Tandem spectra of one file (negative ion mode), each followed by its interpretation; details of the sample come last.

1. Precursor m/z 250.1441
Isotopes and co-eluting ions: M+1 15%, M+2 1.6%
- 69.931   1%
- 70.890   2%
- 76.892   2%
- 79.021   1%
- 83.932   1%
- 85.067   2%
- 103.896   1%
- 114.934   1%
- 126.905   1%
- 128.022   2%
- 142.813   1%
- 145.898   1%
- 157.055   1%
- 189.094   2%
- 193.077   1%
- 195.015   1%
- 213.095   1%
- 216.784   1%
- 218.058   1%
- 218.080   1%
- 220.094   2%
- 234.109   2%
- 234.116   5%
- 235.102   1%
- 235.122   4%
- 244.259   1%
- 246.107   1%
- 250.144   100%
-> Best ion formula, uncertain: C14H20NO3-. It comes off at 542 s. Energy setting: 15.

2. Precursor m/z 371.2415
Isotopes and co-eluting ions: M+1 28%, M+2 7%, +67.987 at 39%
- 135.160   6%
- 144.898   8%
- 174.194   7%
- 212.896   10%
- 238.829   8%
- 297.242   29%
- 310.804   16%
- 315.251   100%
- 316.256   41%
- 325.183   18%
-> The ion is C20H35O6-. This scan alone may not settle the call. Much of the strong signal is not assigned to this ion. It comes off at 532 s. Energy setting: 15.

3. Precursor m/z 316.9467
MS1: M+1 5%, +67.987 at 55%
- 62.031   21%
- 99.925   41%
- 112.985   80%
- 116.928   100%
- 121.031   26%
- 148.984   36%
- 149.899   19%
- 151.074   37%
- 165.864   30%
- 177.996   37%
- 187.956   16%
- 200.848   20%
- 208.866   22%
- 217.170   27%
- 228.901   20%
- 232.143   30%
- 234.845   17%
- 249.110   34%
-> Likely inorganic or metal-containing ion. This scan alone may not settle the call. It comes off at 571 s. Energy setting: 15.

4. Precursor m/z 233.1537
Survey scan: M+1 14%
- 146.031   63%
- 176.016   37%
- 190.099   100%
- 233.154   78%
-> Best ion formula, uncertain: C15H21O2-. It comes off at 515 s. Energy setting: 15.

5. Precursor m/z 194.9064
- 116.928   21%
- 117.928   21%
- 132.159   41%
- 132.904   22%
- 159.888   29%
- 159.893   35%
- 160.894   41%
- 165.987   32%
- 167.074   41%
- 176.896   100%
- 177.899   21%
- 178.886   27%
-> Likely inorganic or metal-containing ion. This scan alone may not settle the call. The spectrum may be mixed. It comes off at 510 s. Energy setting: 15.

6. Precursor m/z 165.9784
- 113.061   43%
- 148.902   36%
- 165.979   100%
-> The ion is C7H4NS2-. This scan alone may not settle the call. The spectrum may be mixed. It comes off at 538 s. Energy setting: 15.

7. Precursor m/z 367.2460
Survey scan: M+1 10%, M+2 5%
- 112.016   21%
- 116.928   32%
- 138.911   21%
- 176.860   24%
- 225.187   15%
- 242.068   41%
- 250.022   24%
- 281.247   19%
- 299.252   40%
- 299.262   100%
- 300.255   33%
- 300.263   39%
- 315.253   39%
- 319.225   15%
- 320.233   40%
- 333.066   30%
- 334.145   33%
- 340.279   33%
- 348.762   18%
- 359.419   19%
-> Best ion formula, uncertain: C19H36NaO5-. Another ion of the same compound would help confirm this. Much of the strong signal is not assigned to this ion. It comes off at 547 s. Energy setting: 15.

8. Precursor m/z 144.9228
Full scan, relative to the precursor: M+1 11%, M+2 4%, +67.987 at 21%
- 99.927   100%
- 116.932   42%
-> Likely metal adduct ion. It comes off at 624 s. Energy setting: 15.

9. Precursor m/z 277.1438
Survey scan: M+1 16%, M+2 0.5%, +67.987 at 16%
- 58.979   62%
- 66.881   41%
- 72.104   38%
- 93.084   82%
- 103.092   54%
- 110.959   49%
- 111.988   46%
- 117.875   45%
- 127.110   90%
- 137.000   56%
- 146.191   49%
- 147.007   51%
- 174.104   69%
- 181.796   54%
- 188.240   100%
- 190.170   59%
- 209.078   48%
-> Best ion formula, uncertain: C16H21O4-. Much of the strong signal is not assigned to this ion. It comes off at 509 s. Energy setting: 15.

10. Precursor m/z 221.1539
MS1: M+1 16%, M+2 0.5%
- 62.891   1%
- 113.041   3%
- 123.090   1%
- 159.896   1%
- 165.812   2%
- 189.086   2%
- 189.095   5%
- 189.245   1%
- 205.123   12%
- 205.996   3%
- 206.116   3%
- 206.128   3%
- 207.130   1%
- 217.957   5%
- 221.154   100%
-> Likely formula C14H22O2 ([M-H]-, ion C14H21O2-). It comes off at 520 s. Energy setting: 15.

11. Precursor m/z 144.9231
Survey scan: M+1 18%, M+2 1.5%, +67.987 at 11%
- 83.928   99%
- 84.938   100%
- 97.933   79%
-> Likely inorganic or metal-containing ion. This scan alone may not settle the call. It comes off at 617 s. Energy setting: 15.

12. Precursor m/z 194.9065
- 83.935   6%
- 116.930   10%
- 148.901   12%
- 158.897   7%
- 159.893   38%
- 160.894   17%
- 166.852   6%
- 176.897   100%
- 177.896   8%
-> Likely inorganic or metal-containing ion. The spectrum may be mixed. It comes off at 547 s. Energy setting: 15.

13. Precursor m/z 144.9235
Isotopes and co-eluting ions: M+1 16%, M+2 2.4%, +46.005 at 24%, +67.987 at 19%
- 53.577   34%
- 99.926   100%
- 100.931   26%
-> Likely inorganic or metal-containing ion. This scan alone may not settle the call. It comes off at 589 s. Energy setting: 15.

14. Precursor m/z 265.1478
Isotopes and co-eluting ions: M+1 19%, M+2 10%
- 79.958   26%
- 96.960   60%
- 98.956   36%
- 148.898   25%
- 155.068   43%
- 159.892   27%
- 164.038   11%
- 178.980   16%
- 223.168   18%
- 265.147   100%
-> Best ion formula, uncertain: C12H25O4S-. It comes off at 544 s. Energy setting: 15.

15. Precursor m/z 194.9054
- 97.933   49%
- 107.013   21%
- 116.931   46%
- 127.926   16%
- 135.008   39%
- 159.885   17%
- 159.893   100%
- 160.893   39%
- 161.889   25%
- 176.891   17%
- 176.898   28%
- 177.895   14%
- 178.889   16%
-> Likely inorganic or metal-containing ion. This scan alone may not settle the call. The spectrum may be mixed. It comes off at 572 s. Energy setting: 15.

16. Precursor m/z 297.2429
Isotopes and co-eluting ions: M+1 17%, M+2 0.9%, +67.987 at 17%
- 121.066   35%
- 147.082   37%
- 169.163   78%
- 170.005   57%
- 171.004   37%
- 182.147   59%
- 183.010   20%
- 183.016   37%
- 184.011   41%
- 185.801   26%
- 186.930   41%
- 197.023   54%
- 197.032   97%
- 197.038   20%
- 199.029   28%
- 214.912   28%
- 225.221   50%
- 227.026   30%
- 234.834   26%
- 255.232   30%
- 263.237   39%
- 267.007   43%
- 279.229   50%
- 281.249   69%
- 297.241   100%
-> The ion is C18H33O3-. It comes off at 558 s. Energy setting: 15.

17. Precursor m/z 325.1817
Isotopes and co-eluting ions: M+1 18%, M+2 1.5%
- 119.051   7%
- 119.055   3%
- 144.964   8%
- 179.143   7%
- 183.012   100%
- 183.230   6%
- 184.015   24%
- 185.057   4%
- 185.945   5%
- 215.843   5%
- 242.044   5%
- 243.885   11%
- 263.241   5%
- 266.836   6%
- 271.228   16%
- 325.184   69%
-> Likely iron adduct ion: FeC12H33N2O4-. It comes off at 516 s. Energy setting: 15.

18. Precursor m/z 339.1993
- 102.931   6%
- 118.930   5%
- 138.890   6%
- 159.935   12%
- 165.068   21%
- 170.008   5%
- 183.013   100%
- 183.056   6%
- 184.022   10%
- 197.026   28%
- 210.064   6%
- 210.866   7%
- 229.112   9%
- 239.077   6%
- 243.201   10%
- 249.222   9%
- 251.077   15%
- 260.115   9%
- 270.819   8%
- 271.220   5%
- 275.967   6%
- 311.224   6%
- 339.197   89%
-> Likely formula C19H32O3S ([M-H]-, ion C19H31O3S-). Likely class: Benzene and substituted derivatives. The spectrum may be mixed. It comes off at 511 s. Energy setting: 15.
Annotated peaks: 183.013: C8H7O3S-; 249.222: C17H29O-; 339.197: precursor
Ranked candidates for C19H32O3S [M-H]-: 4-tridecylbenzenesulfonic acid, CCCCCCCCCCCCCc1ccc(S(=O)(=O)O)cc1 46%; not listed 54%

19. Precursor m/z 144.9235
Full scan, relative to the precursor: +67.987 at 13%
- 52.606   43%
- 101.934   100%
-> Likely inorganic or metal-containing ion. This scan alone may not settle the call. It comes off at 604 s. Energy setting: 15.

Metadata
Mass spectrometer: Waters SYNAPT G2-S
